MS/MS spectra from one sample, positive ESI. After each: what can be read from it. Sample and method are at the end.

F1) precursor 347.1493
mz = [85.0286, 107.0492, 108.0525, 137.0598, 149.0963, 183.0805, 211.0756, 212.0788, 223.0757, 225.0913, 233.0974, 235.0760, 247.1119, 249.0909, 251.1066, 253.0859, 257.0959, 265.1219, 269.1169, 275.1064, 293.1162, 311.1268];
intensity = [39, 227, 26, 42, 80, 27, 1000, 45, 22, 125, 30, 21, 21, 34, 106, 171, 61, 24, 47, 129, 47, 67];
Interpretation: [M+H]+ of C19H22O6; a weak lead is Oc1ccc2cc1-c1cc(ccc1O)CC(O)C(O)CC(O)C(O)C2 or something close to it. (p = 0.51). RT 127 s.
Annotated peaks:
- 107.0492 C7H7O+
- 137.0598 C8H9O2+
- 149.0963 C10H13O+
- 211.0756 C14H11O2+
- 225.0913 C15H13O2+
- 251.1066 C17H15O2+ (C2H8O4 lost)
- 253.0859 C16H13O3+ (C3H10O3 lost)
- 257.0959 C19H13O+ (H10O5 lost)
- 269.1169 C17H17O3+ (C2H6O3 lost)
- 275.1064 C19H15O2+ (H8O4 lost)
- 293.1162 C19H17O3+ (3 H2O lost)
- 311.1268 C19H19O4+ (2 H2O lost)
Structure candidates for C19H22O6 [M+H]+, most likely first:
- 0.35 Oc1ccc2cc1-c1cc(ccc1O)CC(O)C(O)CC(O)C(O)C2
- 0.10 Oc1ccc2cc1-c1cc(ccc1O)CC(O)C(O)C(O)CC(O)C2
- 0.55 none of these

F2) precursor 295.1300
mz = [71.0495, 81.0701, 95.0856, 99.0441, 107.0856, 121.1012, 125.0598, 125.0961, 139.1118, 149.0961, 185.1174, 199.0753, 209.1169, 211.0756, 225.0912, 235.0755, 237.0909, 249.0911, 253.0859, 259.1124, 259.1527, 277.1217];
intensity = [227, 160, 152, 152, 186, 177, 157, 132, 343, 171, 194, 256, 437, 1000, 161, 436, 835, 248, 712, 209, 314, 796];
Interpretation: Neutral losses: HCl to 259.1527. Fragments with one fitting formula: 125.0598 C7H9O2+, 107.0856 C8H11+, 99.0441 C5H7O2+, 95.0856 C7H11+, 81.0701 C6H9+, 71.0495 C4H7O+. No formula scored well. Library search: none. RT 145 s.

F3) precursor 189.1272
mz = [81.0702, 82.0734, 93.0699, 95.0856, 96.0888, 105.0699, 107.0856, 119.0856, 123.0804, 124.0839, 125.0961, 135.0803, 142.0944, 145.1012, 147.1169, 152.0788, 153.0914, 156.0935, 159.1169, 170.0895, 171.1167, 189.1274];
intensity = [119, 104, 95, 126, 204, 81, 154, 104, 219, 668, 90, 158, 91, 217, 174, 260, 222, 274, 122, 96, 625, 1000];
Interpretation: Ion formula C13H17O+; adduct and structure open. (p = 1.00). RT 110 s.
Annotated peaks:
- 81.0702 C6H9+
- 93.0699 C7H9+ (C6H8O lost)
- 95.0856 C7H11+ (C6H6O lost)
- 105.0699 C8H9+ (C5H8O lost)
- 107.0856 C8H11+ (C5H6O lost)
- 119.0856 C9H11+ (C4H6O lost)
- 135.0803 C9H11O+ (C4H6 lost)
- 145.1012 C11H13+ (C2H4O lost)
- 147.1169 C11H15+ (C2H2O lost)
- 156.0935 C12H12+•
- 159.1169 C12H15+ (CH2O lost)
- 171.1167 C13H15+ (H2O lost)
- 189.1274 C13H17O+ (precursor)

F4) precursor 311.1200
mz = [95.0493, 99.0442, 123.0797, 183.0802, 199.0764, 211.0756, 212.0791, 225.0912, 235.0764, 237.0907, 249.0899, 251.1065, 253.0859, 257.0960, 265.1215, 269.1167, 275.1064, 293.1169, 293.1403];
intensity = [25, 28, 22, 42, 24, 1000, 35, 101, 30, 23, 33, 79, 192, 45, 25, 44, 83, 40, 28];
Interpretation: Best ion formula, uncertain: C12H20N2NaO6+. This ion alone may not settle the call. Much of the strong signal is not assigned to this ion. RT 115 s.

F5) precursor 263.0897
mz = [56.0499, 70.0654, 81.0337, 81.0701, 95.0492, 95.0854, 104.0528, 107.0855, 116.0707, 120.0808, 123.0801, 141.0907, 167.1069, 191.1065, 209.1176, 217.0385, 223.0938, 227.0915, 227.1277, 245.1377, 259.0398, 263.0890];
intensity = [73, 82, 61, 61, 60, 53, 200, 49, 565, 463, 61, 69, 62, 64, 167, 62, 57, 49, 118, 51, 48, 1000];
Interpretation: Fragments with one fitting formula: 120.0808 C8H10N+, 116.0707 C5H10NO2+, 107.0855 C8H11+, 95.0854 C7H11+, 95.0492 C6H7O+, 81.0701 C6H9+, 81.0337 C5H5O+, 70.0654 C4H8N+, 56.0499 C3H6N+. Often a marker: 120.0808 (phenylalanine immonium); isomers are possible. No formula scored well. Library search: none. RT 99 s.

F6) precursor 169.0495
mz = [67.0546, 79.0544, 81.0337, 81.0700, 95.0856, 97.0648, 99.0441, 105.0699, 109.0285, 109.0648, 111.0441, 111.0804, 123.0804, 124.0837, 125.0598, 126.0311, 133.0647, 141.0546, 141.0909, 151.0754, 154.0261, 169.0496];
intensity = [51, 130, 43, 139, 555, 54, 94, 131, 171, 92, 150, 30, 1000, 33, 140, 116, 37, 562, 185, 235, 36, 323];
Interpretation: Likely formula C8H8O4 ([M+H]+, ion C8H9O4+). RT 107 s.

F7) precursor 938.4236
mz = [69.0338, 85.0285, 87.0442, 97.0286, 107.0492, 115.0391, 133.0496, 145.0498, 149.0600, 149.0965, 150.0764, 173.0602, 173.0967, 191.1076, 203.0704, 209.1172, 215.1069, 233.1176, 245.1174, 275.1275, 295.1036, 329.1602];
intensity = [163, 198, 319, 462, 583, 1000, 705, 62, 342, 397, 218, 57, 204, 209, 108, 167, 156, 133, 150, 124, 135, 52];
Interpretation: Best ion formula, uncertain: C42H68NO22+. (p = 0.81). RT 131 s.
Annotated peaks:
- 69.0338 C4H5O+
- 85.0285 C4H5O2+
- 87.0442 C4H7O2+
- 97.0286 C5H5O2+
- 107.0492 C7H7O+
- 115.0391 C5H7O3+
- 133.0496 C5H9O4+
- 145.0498 C6H9O4+
- 149.0600 C9H9O2+
- 149.0965 C10H13O+
- 150.0764 C5H12NO4+
- 173.0602 C11H9O2+
- 173.0967 C12H13O+
- 191.1076 C12H15O2+
- 203.0704 C12H11O3+
- 209.1172 C12H17O3+
- 215.1069 C14H15O2+
- 233.1176 C14H17O3+
- 245.1174 C15H17O3+
- 275.1275 C16H19O4+
- 295.1036 C11H19O9+
- 329.1602 C16H25O7+

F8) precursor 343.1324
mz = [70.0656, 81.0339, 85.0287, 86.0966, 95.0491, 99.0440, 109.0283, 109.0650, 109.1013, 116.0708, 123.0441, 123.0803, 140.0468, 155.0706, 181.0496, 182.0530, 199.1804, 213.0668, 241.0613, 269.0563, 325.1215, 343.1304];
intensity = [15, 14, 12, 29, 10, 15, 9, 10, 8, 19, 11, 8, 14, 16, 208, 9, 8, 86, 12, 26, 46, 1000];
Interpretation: Neutral losses: H2O to 325.1215. Formula candidates: C15H23N2O5S+ 0.62. The first would be C15H22N2O5S as [M+H]+. Assuming C15H23N2O5S+: peaks explained: 325.1215 C15H21N2O4S+, 181.0496 C9H9O4+, 155.0706 C8H11O3+, 123.0441 C7H7O2+, 116.0708 C5H10NO2+, 109.0650 C7H9O+, 109.0283 C6H5O2+, 99.0440 C5H7O2+, 95.0491 C6H7O+, 86.0966 C5H12N+, 85.0287 C4H5O2+, 81.0339 C5H5O+, 70.0656 C4H8N+. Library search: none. RT 120 s.

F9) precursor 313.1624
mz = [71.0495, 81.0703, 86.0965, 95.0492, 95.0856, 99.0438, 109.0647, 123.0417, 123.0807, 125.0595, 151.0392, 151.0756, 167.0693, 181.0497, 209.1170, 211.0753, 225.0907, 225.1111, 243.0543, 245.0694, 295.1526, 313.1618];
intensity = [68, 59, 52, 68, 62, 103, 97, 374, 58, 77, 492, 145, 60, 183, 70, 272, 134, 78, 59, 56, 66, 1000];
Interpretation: Neutral losses: H2O to 295.1526. Fragments with one fitting formula: 95.0856 C7H11+, 95.0492 C6H7O+, 86.0965 C5H12N+, 81.0703 C6H9+, 71.0495 C4H7O+. No formula scored well. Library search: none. RT 121 s.

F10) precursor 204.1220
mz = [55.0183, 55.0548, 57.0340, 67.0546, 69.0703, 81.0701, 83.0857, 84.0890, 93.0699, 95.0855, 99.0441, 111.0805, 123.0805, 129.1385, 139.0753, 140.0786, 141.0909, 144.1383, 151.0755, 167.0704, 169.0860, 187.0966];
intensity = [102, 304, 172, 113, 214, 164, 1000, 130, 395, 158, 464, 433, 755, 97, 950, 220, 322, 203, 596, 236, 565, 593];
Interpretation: Best ion formula, uncertain: C9H18NO4+. (p = 0.59). RT 103 s.
Annotated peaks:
- 55.0183 C3H3O+
- 55.0548 C4H7+
- 57.0340 C3H5O+
- 67.0546 C5H7+
- 69.0703 C5H9+
- 81.0701 C6H9+
- 83.0857 C6H11+
- 93.0699 C7H9+
- 95.0855 C7H11+
- 99.0441 C5H7O2+
- 111.0805 C7H11O+ (C2H7NO3 lost)
- 139.0753 C8H11O2+ (CH7NO2 lost)
- 141.0909 C8H13O2+ (CH5NO2 lost)
- 151.0755 C9H11O2+ (2 H2O + NH3 lost)
- 169.0860 C9H13O3+ (H2O + NH3 lost)
- 187.0966 C9H15O4+ (NH3 lost)

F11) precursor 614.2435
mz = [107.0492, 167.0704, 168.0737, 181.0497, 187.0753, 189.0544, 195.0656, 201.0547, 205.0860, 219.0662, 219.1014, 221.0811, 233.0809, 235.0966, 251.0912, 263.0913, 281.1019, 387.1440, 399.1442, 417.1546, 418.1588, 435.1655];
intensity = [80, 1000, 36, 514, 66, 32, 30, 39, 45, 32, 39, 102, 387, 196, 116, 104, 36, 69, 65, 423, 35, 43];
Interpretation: [M+NH4]+ of C28H36O14; a weak lead is COc1cc(C(=O)C2COC(c3cc(OC)c(OC4OC(CO)C(O)C(O)C4O)c(OC)c3)C2CO)cc(OC)c1O or something close to it. Class: Lignan glycosides. (p = 0.52). RT 146 s.
Annotated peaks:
- 107.0492 C7H7O+
- 167.0704 C9H11O3+
- 181.0497 C9H9O4+
- 187.0753 C12H11O2+
- 205.0860 C12H13O3+
- 221.0811 C12H13O4+
- 233.0809 C13H13O4+
- 235.0966 C13H15O4+
- 251.0912 C13H15O5+
- 263.0913 C14H15O5+
- 387.1440 C21H23O7+
- 417.1546 C22H25O8+
- 435.1655 C22H27O9+

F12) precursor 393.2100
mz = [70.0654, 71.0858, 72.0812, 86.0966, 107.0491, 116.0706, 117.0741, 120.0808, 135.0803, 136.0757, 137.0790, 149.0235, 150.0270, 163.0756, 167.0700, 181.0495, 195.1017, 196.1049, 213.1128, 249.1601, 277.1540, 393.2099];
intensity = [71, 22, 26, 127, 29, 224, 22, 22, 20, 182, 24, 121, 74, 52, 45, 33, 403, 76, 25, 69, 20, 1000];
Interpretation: Fragments with one fitting formula: 120.0808 C8H10N+, 116.0706 C5H10NO2+, 86.0966 C5H12N+, 72.0812 C4H10N+, 71.0858 C5H11+, 70.0654 C4H8N+. Often a marker: 86.0966 (leucine or isoleucine immonium), 70.0654 (proline immonium); isomers are possible. No formula scored well. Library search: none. RT 114 s.

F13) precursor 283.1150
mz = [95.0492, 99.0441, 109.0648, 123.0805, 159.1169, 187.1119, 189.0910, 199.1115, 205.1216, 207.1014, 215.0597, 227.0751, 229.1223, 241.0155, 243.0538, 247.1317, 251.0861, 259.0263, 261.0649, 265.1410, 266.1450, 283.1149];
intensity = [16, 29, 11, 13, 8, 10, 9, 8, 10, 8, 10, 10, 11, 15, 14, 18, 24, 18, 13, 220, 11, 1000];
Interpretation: Ion formula C12H20NaO6+; adduct and structure open. This ion alone may not settle the call. RT 122 s.

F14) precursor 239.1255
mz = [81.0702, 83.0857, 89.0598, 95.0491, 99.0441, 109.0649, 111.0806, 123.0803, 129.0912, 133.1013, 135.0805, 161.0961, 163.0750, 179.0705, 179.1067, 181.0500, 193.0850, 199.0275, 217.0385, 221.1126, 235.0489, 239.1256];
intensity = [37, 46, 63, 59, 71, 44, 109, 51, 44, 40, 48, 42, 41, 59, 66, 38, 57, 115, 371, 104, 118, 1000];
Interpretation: Best ion formula, uncertain: C11H20NaO4+. This ion alone may not settle the call. RT 104 s.

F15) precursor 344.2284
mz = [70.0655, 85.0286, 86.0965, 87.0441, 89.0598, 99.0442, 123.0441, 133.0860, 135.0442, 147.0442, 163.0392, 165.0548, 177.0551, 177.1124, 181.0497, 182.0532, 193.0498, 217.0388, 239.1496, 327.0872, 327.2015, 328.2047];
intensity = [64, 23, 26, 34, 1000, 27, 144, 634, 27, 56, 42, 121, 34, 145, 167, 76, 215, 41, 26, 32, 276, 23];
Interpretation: [M+NH4]+ of C14H30O8, probably heptaethylene glycol, OCCOCCOCCOCCOCCOCCOCCO. (p = 0.80). RT 101 s.
Annotated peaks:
- 89.0598 C4H9O2+ (*CCOCCO)
- 123.0441 C7H7O2+
- 147.0442 C9H7O2+
- 165.0548 C9H9O3+
- 177.1124 C8H17O4+ (*CCOCCOCCOCCO)
- 327.2015 C14H31O8+ (NH3 lost)
Structure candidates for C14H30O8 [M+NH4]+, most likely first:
- 0.80 heptaethylene glycol, OCCOCCOCCOCCOCCOCCOCCO
- 0.20 none of these

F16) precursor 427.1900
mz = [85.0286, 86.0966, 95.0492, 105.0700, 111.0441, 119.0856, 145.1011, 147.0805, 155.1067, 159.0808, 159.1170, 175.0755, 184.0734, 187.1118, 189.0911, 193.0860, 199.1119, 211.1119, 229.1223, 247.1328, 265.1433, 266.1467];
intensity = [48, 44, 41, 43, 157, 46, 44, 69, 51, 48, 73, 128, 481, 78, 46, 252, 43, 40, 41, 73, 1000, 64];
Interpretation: Formula candidates: C28H27O4+ 0.65; C20H31N2O6S+ 0.35. Assuming C28H27O4+: assigned ions: 247.1328 C15H19O3+, 229.1223 C15H17O2+, 199.1119 C14H15O+, 193.0860 C11H13O3+, 189.0911 C12H13O2+, 187.1118 C13H15O+, 175.0755 C11H11O2+, 159.1170 C12H15+, 159.0808 C11H11O+, 155.1067 C9H15O2+, 147.0805 C10H11O+, 145.1011 C11H13+, 119.0856 C9H11+, 111.0441 C6H7O2+, 105.0700 C8H9+, 95.0492 C6H7O+, 85.0286 C4H5O2+. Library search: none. RT 125 s.

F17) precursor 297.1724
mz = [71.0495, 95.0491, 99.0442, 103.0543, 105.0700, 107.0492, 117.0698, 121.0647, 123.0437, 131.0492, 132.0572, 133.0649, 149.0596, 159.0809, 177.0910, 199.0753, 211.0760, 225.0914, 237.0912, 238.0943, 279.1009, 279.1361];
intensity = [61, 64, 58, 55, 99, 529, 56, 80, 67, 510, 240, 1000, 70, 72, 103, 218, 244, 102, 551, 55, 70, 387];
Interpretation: Fragments with one fitting formula: 117.0698 C9H9+, 107.0492 C7H7O+, 105.0700 C8H9+, 103.0543 C8H7+, 71.0495 C4H7O+. Formula candidates: C16H26ClN2O+ 0.13. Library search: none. RT 131 s.

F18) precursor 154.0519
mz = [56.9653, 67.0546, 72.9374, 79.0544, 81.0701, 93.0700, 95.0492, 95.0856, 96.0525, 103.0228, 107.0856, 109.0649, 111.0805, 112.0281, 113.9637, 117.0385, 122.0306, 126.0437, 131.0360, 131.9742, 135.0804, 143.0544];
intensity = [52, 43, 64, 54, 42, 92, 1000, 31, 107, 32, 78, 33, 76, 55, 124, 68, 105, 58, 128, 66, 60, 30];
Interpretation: Fragments with one fitting formula: 95.0492 C6H7O+, 79.0544 C6H7+. No formula scored well. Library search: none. RT 112 s.

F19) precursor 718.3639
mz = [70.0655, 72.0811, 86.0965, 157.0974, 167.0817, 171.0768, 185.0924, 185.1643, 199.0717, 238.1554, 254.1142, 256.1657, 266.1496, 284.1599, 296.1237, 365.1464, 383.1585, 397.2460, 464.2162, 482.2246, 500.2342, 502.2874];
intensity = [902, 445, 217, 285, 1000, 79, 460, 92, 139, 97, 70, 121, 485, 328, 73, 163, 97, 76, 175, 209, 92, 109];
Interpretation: Likely formula C30H51N7O13 ([M+H]+, ion C30H52N7O13+). Class: Polypeptides. (p = 0.81). RT 112 s.
Annotated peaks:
- 70.0655 C4H8N+
- 72.0811 C4H10N+
- 86.0965 C5H12N+
- 157.0974 C7H13N2O2+
- 167.0817 C8H11N2O2+
- 171.0768 C7H11N2O3+
- 185.0924 C8H13N2O3+
- 185.1643 C10H21N2O+
- 199.0717 C8H11N2O4+
- 238.1554 C12H20N3O2+
- 256.1657 C12H22N3O3+
- 266.1496 C13H20N3O3+
- 284.1599 C13H22N3O4+
- 296.1237 C13H18N3O5+
- 397.2460 C19H33N4O5+

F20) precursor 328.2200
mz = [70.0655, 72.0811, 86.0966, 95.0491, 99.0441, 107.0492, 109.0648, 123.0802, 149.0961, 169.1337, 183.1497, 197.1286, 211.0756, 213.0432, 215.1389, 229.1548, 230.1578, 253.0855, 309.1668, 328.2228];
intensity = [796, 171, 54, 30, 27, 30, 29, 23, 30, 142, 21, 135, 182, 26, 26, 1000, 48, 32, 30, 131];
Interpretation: Fragments with one fitting formula: 86.0966 C5H12N+, 72.0811 C4H10N+, 70.0655 C4H8N+. Often a marker: 70.0655 (proline immonium); isomers are possible. No formula scored well. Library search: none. RT 115 s.

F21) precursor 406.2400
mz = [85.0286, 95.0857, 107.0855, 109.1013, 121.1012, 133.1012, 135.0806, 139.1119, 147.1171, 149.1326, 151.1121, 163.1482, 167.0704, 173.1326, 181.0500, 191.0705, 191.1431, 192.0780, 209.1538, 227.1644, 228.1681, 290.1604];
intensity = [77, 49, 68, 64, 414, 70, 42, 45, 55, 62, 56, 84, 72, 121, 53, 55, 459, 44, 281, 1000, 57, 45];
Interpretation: Fragments with one fitting formula: 173.1326 C13H17+, 163.1482 C12H19+, 151.1121 C10H15O+, 149.1326 C11H17+, 147.1171 C11H15+, 109.1013 C8H13+, 107.0855 C8H11+, 85.0286 C4H5O2+. Formula candidates: C23H36NO3S+ 0.29. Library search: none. RT 145 s.

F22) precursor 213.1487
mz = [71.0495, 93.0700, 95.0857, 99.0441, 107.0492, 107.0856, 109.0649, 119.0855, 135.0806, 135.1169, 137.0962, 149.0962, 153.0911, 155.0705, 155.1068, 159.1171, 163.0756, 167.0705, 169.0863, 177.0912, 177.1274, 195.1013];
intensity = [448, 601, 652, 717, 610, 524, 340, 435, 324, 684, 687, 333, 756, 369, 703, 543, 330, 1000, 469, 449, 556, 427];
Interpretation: Likely formula C12H20O3 ([M+H]+, ion C12H21O3+). (p = 0.98). RT 130 s.
Annotated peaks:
- 71.0495 C4H7O+
- 93.0700 C7H9+
- 95.0857 C7H11+
- 99.0441 C5H7O2+
- 107.0492 C7H7O+
- 107.0856 C8H11+
- 109.0649 C7H9O+
- 119.0855 C9H11+ (C3H10O3 lost)
- 135.0806 C9H11O+ (C3H10O2 lost)
- 135.1169 C10H15+ (C2H6O3 lost)
- 137.0962 C9H13O+ (C3H8O2 lost)
- 149.0962 C10H13O+ (C2H8O2 lost)
- 153.0911 C9H13O2+ (C3H8O lost)
- 155.0705 C8H11O3+ (C4H10 lost)
- 155.1068 C9H15O2+ (C3H6O lost)
- 159.1171 C12H15+ (3 H2O lost)
- 169.0863 C9H13O3+ (C3H8 lost)
- 177.1274 C12H17O+ (2 H2O lost)

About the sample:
Organism or sample type: Homo sapiens
Mass spectrometer: Q Exactive
Run details: extract: ethanol-water (9:1); clinical group: healthy; method: C18 positive ESI, Q Exactive; material: oral cavity
Dataset: Amerindians UrbanizationGradient
